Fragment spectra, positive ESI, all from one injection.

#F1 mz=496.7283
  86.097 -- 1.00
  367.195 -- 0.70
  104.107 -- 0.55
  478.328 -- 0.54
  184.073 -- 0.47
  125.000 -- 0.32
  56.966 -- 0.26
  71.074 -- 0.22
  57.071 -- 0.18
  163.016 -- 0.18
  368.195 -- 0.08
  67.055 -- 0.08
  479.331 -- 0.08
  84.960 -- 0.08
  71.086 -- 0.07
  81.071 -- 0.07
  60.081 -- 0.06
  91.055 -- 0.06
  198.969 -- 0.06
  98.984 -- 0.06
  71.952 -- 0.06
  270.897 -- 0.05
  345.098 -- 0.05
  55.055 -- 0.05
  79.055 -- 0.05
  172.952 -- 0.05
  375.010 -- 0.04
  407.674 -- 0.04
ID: Low-mass fragments fit 104.107 C5H14NO+, 91.055 C7H7+, 86.097 C5H12N+, 81.071 C6H9+, 71.086 C5H11+, 67.055 C5H7+, 60.081 C3H10N+, 57.071 C4H9+. Commonly read as 104.107 (choline), though other structures fit. RT = 12.2 min

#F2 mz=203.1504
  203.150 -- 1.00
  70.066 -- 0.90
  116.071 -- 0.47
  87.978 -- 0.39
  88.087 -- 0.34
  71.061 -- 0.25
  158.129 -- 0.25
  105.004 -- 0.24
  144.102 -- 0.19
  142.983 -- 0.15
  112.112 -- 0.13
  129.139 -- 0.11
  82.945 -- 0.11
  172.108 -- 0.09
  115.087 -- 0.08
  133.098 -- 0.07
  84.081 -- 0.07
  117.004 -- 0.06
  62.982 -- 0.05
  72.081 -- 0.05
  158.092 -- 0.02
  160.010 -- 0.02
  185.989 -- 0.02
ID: Tentatively Symmetric dimethylarginine, CN=C(NC)NCCCC(N)C(=O)O or a related isomer (C8H18N4O2, [M+H]+). Estimated probability 0.62. RT = 0.3 min.
Possible structures for C8H18N4O2 [M+H]+ (probability): 0.43 Symmetric dimethylarginine, CN=C(NC)NCCCC(N)C(=O)O; 0.05 C[N+](C)=C(N)NCCCC(N)C(=O)[O-]; 0.52 not listed
Peak assignments: 70.066 C4H8N+ (C4H11N3O2 lost); 71.061 C3H7N2+ (C5H12N2O2 lost); 72.081 C4H10N+ (C4H9N3O2 lost); 84.081 C5H10N+ (C3H9N3O2 lost); 88.087 C3H10N3+ (C5H9NO2 lost); 112.112 C7H14N+ (CH5N3O2 lost); 115.087 C5H11N2O+ (C3H8N2O lost); 116.071 C5H10NO2+ (C3H9N3 lost); 129.139 C7H17N2+ (CH2N2O2 lost); 133.098 C5H13N2O2+ (C3H6N2 lost); 144.102 C7H14NO2+ (CH5N3 lost); 158.129 C7H16N3O+ (CH3NO lost); 172.108 C7H14N3O2+ (CH5N lost); 203.150 precursor

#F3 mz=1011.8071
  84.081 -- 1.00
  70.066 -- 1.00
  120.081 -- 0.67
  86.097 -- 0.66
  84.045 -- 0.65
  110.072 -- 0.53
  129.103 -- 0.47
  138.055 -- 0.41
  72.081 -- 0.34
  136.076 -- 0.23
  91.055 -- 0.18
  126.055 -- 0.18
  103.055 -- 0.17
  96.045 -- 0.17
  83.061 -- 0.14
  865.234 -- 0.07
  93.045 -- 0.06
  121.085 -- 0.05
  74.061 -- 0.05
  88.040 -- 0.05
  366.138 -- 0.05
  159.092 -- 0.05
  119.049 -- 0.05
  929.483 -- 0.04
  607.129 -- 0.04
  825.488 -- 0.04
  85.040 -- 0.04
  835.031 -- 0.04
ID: Low-mass fragments fit 129.103 C6H13N2O+, 126.055 C6H8NO2+, 120.081 C8H10N+, 110.072 C5H8N3+, 103.055 C8H7+, 96.045 C5H6NO+, 93.045 C5H5N2+, 91.055 C7H7+, 86.097 C5H12N+, 84.081 C5H10N+, 84.045 C4H6NO+, 83.061 C4H7N2+, 74.061 C3H8NO+, 72.081 C4H10N+, 70.066 C4H8N+. Commonly read as 120.081 (phenylalanine immonium), 110.072 (histidine immonium), 91.055 (benzyl or tropylium), though other structures fit. RT = 5.4 min

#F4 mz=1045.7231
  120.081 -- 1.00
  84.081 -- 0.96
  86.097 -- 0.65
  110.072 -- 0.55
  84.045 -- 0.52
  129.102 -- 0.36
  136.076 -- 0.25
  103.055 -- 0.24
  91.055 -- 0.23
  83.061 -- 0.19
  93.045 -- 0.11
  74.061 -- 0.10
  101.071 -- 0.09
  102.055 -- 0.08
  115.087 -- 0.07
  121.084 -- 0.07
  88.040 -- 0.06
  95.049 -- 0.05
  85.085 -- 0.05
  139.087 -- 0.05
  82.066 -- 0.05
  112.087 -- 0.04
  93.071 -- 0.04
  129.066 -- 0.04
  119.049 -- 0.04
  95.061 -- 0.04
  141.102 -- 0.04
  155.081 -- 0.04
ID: Low-mass fragments fit 120.081 C8H10N+, 115.087 C5H11N2O+, 110.072 C5H8N3+, 103.055 C8H7+, 102.055 C4H8NO2+, 101.071 C4H9N2O+, 95.049 C6H7O+, 93.045 C5H5N2+, 91.055 C7H7+, 88.040 C3H6NO2+, 86.097 C5H12N+, 84.081 C5H10N+, 84.045 C4H6NO+, 83.061 C4H7N2+, 74.061 C3H8NO+. Commonly read as 120.081 (phenylalanine immonium), 110.072 (histidine immonium), 91.055 (benzyl or tropylium), though other structures fit. RT = 4.6 min

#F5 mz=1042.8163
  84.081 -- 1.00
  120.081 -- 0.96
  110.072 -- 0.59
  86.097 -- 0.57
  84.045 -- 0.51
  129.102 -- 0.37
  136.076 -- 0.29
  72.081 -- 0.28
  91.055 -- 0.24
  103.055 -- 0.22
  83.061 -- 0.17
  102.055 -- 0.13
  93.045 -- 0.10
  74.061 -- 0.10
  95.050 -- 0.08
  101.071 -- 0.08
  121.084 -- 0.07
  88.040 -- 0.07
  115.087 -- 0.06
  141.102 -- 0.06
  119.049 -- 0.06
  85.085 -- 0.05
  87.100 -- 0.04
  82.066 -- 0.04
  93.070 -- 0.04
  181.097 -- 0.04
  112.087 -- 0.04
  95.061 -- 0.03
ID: Low-mass fragments fit 120.081 C8H10N+, 115.087 C5H11N2O+, 110.072 C5H8N3+, 103.055 C8H7+, 102.055 C4H8NO2+, 101.071 C4H9N2O+, 95.050 C6H7O+, 93.045 C5H5N2+, 91.055 C7H7+, 88.040 C3H6NO2+, 86.097 C5H12N+, 84.081 C5H10N+, 84.045 C4H6NO+, 83.061 C4H7N2+, 74.061 C3H8NO+, 72.081 C4H10N+. Commonly read as 120.081 (phenylalanine immonium), 110.072 (histidine immonium), 91.055 (benzyl or tropylium), though other structures fit. RT = 4.6 min

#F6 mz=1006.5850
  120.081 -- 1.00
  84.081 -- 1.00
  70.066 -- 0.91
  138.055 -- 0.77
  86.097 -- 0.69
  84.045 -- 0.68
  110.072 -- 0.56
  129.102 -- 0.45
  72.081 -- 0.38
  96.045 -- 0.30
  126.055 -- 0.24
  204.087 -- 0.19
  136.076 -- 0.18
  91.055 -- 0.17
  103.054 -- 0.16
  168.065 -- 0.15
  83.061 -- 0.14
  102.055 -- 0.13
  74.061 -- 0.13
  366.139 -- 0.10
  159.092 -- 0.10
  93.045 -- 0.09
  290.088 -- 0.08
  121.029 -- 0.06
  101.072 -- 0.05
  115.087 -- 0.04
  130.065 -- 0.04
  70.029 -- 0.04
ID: Low-mass fragments fit 159.092 C10H11N2+, 120.081 C8H10N+, 110.072 C5H8N3+, 103.054 C8H7+, 102.055 C4H8NO2+, 101.072 C4H9N2O+, 96.045 C5H6NO+, 93.045 C5H5N2+, 91.055 C7H7+, 86.097 C5H12N+, 84.081 C5H10N+, 84.045 C4H6NO+, 83.061 C4H7N2+, 74.061 C3H8NO+, 72.081 C4H10N+, 70.066 C4H8N+. Commonly read as 120.081 (phenylalanine immonium), 110.072 (histidine immonium), 91.055 (benzyl or tropylium), though other structures fit. RT = 5.1 min

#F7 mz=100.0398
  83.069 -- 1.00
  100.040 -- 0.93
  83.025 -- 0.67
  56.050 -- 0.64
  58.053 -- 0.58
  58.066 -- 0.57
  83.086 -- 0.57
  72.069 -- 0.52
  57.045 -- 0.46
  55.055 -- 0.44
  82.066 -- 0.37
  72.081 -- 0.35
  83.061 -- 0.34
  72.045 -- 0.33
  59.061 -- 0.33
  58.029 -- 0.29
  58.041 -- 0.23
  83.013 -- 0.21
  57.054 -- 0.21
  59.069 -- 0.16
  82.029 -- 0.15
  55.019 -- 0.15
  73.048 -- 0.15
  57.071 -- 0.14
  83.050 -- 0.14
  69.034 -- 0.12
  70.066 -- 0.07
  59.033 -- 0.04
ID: Best ion formula, uncertain: C4H6NO2+. The call may need more than this one scan. RT = 11.4 min

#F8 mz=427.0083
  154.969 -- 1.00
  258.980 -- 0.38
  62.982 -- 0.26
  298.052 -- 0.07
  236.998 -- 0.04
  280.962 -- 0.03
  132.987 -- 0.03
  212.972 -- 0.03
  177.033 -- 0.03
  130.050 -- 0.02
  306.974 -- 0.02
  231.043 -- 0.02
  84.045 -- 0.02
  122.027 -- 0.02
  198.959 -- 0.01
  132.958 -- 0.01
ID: Likely inorganic or metal-containing ion. Estimated probability 0.65. RT = 0.5 min

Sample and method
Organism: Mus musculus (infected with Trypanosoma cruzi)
MS platform: Q Exactive
Run details: health: acute Chagas disease; material: blood plasma; latitude and longitude as deposited: 35.19 N, 97.44 W; treatment: benznidazole; extract: methanol (100%); method: polar C18, positive mode, Q Exactive
Dataset: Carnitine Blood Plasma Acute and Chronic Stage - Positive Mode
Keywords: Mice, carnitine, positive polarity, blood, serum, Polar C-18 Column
